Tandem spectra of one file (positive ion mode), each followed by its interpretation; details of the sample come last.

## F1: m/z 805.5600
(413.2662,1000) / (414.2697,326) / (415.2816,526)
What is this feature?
Ion C48H78NaO8+, likely [M+Na]+ of C48H78O8; structure open. Another ion of the same compound would help confirm this. Estimated probability 0.75. Elutes at 5.1 min.

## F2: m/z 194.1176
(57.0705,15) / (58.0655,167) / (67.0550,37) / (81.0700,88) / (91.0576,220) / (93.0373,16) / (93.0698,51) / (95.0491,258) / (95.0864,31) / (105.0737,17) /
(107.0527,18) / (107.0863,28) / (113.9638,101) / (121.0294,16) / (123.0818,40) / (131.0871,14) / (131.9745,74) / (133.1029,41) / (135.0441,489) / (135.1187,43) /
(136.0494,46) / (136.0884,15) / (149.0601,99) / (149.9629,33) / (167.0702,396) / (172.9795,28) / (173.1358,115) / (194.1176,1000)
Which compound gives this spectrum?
Ion C11H16NO2+, likely [M+H]+ of C11H15NO2; structure open. A better scan would help confirm this. Estimated probability 0.78. Elutes at 5.1 min.

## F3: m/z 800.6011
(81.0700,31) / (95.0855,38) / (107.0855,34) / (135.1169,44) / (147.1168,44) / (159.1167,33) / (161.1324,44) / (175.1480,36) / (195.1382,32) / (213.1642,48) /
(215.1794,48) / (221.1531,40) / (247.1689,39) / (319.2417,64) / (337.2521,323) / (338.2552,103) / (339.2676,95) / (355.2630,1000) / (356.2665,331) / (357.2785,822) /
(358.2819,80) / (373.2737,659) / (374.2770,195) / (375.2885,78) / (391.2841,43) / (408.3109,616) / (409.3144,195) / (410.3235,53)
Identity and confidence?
Ion formula probably C48H82NO8+. Another ion of the same compound would help confirm this. Estimated probability 0.74. Elutes at 5.0 min.

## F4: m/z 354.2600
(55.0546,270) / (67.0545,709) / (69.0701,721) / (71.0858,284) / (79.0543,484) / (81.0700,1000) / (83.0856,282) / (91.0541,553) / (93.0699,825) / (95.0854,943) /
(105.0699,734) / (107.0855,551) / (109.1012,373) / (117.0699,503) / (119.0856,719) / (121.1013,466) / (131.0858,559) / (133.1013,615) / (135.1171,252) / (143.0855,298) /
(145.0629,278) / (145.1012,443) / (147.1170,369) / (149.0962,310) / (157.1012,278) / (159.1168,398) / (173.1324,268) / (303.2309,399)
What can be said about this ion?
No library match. No confident formula. Low-mass fragments fit 105.0699 C8H9+, 95.0854 C7H11+, 93.0699 C7H9+, 81.0700 C6H9+, 69.0701 C5H9+. Elutes at 5.1 min.

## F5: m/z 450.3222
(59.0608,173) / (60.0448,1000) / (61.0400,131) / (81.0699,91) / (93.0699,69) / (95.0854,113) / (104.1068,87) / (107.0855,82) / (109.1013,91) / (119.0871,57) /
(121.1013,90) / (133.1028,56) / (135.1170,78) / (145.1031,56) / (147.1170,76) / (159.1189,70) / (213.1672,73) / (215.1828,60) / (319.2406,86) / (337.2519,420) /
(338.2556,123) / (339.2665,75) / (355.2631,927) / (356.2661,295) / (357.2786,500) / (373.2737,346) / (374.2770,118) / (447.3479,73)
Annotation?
Ion formula probably C26H44NO5+. Likely class: Steroids and steroid derivatives. Estimated probability 0.90. Elutes at 5.1 min.

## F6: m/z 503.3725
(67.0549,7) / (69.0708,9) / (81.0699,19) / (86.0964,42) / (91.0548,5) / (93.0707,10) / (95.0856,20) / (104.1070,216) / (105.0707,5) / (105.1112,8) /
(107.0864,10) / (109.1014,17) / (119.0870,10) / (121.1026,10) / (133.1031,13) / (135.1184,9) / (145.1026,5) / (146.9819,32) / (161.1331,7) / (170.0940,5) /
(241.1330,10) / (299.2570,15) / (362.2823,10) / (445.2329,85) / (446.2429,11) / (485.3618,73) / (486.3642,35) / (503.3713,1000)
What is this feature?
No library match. No confident formula. Neutral losses: H2O to 485.3618. Low-mass fragments fit 109.1014 C8H13+, 104.1070 C5H14NO+, 95.0856 C7H11+, 86.0964 C5H12N+, 81.0699 C6H9+. Elutes at 5.1 min.

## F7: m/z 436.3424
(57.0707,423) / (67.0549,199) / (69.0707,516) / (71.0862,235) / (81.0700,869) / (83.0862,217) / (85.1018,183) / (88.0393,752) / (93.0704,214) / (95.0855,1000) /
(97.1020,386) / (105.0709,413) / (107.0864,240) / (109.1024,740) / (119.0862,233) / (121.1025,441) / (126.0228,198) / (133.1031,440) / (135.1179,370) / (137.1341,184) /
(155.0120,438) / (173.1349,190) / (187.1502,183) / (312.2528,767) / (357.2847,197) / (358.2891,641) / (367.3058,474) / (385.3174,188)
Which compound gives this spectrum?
The ion is C26H46NO4+. A better scan would help confirm this. Estimated probability 0.95. Elutes at 5.0 min.

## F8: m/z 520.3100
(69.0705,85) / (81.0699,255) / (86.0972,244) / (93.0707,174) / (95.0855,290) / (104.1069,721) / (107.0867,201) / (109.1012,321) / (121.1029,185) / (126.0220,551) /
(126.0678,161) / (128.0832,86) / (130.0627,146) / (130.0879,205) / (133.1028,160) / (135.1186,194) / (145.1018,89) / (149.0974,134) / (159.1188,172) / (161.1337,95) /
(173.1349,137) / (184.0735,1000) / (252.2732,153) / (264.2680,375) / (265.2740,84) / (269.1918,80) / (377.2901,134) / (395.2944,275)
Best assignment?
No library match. No confident formula. Low-mass fragments fit 109.1012 C8H13+, 104.1069 C5H14NO+, 95.0855 C7H11+, 86.0972 C5H12N+, 81.0699 C6H9+. Elutes at 5.0 min.

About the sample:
Organism: Mus musculus
MS platform: Q Exactive
Genotype: Ldlr knockout
Treatment: air (control)
Method: RPLC positive mode Q Exactive
Material: feces
Medium: high-fat diet
Health: healthy
Time: age 15.5 weeks
Title: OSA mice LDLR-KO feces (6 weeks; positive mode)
